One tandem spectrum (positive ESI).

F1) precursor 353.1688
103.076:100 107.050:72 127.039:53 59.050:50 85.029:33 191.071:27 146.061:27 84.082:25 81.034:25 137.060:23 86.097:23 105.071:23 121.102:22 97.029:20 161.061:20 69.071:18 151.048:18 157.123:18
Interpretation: Fragments with one fitting formula: 127.039 C6H7O3+, 107.050 C7H7O+, 103.076 C5H11O2+, 86.097 C5H12N+, 85.029 C4H5O2+, 84.082 C5H10N+, 81.034 C5H5O+, 59.050 C3H7O+. Often a marker: 86.097 (leucine or isoleucine immonium), 84.082 (lysine or pipecolate immonium); isomers are possible. Retention 9.4 min.

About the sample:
Organism: Cyrtopodium glutiniferum
Acquired on: Q Exactive Plus
Study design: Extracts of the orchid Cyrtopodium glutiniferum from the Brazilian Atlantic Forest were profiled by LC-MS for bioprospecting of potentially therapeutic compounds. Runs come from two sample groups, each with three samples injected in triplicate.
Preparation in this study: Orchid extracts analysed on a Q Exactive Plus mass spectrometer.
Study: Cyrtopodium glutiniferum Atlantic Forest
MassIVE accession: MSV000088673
